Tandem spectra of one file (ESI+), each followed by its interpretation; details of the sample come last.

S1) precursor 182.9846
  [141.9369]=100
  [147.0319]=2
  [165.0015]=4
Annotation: Reads as inorganic or metal-containing ion. This scan alone may not settle the call. Eluted at 359 s. Collision energy 35.

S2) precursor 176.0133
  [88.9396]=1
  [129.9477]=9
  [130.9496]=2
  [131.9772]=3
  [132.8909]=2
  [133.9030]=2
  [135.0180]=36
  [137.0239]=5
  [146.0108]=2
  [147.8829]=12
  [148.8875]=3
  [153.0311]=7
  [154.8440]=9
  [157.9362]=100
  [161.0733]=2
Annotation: Reads as inorganic or metal-containing ion. Eluted at 471 s. Collision energy 35.

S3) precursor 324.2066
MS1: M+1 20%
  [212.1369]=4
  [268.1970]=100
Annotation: Tentative composition C20H26N3O+. This scan alone may not settle the call. Much of the strong signal is not assigned to this ion. Eluted at 373 s. Collision energy 35.

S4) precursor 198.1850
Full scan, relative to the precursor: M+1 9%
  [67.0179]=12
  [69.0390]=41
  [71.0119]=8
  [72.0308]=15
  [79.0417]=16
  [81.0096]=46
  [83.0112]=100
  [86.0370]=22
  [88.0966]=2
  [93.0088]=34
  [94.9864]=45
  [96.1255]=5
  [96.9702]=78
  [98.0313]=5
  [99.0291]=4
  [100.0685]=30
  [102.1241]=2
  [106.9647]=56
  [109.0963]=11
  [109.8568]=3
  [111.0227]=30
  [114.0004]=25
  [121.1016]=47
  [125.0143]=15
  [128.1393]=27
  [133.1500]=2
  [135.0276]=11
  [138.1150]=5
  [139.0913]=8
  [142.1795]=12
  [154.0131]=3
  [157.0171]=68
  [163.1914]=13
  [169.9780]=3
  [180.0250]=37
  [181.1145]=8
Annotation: Tentative composition C12H24NO+. Much of the strong signal is not assigned to this ion. Eluted at 473 s. Collision energy 35.

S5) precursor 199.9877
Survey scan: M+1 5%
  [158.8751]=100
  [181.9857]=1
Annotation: Reads as inorganic or metal-containing ion. This scan alone may not settle the call. Eluted at 400 s. Collision energy 35.

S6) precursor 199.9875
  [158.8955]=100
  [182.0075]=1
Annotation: Reads as inorganic or metal-containing ion. This scan alone may not settle the call. Eluted at 395 s. Collision energy 35.

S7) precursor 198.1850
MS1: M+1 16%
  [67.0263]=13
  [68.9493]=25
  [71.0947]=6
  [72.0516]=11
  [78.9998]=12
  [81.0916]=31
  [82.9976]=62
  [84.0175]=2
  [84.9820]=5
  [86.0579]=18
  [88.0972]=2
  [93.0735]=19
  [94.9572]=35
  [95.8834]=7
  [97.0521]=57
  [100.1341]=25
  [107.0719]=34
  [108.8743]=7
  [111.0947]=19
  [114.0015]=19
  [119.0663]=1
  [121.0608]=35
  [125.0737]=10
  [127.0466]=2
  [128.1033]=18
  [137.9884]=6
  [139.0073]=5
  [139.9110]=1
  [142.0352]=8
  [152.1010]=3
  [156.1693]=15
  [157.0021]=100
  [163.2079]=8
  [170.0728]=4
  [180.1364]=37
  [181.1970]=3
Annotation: Tentative composition C12H24NO+. Much of the strong signal is not assigned to this ion. Eluted at 318 s. Collision energy 35.

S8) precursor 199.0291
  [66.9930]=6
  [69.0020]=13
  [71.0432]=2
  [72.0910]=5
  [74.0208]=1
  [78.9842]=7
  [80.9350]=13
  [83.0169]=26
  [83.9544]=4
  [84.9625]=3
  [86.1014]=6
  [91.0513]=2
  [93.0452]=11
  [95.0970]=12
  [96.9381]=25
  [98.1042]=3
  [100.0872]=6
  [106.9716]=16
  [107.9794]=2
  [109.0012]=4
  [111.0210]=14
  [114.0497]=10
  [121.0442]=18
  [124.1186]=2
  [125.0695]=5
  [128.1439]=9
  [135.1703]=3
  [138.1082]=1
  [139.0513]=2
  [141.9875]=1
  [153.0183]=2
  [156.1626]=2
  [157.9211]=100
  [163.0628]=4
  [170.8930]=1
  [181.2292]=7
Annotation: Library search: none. Formula: undetermined. Small ions: 93.0452 C5H5N2+. Eluted at 323 s. Collision energy 35.

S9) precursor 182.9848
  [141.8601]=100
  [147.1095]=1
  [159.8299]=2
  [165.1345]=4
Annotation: Reads as inorganic or metal-containing ion. Eluted at 392 s. Collision energy 35.

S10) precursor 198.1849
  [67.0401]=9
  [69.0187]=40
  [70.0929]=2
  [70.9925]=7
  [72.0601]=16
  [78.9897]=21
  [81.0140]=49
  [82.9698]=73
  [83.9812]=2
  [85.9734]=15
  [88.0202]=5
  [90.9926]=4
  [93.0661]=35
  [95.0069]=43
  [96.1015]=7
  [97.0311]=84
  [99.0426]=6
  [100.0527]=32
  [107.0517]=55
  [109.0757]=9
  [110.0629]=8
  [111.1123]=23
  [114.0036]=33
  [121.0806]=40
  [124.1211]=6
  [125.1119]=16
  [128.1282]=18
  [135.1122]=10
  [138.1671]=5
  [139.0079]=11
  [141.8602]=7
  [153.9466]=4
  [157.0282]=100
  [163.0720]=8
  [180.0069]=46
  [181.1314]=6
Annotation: Tentative composition C12H24NO+. This scan alone may not settle the call. Much of the strong signal is not assigned to this ion. Eluted at 408 s. Collision energy 35.

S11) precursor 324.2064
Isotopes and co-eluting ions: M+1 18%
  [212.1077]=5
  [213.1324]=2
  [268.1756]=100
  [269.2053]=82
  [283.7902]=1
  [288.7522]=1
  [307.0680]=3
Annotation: Tentative composition C20H26N3O+. This scan alone may not settle the call. Much of the strong signal is not assigned to this ion. Eluted at 379 s. Collision energy 35.

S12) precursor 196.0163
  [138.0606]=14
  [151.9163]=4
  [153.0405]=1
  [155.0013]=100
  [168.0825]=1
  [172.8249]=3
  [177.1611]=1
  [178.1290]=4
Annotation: Reads as inorganic or metal-containing ion. This scan alone may not settle the call. Eluted at 304 s. Collision energy 35.

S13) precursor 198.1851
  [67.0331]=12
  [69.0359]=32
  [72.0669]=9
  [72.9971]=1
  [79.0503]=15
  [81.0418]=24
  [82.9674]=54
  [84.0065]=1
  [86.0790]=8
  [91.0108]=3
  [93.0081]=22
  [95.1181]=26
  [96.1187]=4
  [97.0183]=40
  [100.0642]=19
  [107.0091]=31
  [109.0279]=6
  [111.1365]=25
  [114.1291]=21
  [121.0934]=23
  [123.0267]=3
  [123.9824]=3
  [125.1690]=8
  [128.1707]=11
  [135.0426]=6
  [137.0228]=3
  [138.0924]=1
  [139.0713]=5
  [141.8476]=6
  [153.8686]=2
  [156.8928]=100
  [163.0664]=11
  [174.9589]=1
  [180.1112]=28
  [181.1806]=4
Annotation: Tentative composition C12H24NO+. Much of the strong signal is not assigned to this ion. Eluted at 347 s. Collision energy 35.

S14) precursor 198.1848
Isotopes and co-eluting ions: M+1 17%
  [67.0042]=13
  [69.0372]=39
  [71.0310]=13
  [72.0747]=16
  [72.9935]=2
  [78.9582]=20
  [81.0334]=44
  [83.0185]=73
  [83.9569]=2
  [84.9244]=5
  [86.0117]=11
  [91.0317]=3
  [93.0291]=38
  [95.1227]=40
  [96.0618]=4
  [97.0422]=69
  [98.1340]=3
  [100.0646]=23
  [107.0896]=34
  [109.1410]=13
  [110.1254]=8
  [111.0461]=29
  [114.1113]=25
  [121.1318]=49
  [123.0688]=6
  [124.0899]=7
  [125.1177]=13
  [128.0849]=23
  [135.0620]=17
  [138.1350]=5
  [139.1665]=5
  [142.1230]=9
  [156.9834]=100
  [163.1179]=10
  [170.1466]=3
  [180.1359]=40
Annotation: Tentative composition C12H24NO+. Much of the strong signal is not assigned to this ion. Eluted at 378 s. Collision energy 35.

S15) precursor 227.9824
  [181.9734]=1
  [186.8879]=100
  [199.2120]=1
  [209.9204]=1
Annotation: Reads as inorganic or metal-containing ion. Eluted at 347 s. Collision energy 35.

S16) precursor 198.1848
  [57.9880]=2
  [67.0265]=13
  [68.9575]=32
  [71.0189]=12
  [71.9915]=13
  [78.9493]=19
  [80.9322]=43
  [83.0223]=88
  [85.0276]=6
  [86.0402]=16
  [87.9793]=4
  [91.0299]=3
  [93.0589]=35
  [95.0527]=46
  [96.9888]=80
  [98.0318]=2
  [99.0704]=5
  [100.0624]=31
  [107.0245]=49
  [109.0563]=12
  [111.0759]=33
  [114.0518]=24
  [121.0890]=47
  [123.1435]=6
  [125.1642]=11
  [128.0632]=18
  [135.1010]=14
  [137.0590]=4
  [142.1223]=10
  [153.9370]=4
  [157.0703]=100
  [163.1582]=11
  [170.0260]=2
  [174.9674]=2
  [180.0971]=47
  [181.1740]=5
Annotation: Tentative composition C12H24NO+. Much of the strong signal is not assigned to this ion. Eluted at 439 s. Collision energy 35.

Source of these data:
Listed for the study as a whole: Petroselinum crispum, blank sample
Acquired on: LTQ-FT (Thermo Fisher Scientific)
This injection: tissue: root; organism: Petroselinum crispum; treatment: cultivation shelf grown, 15N labeled
Project: LC-MS analysis of parsley
Accession: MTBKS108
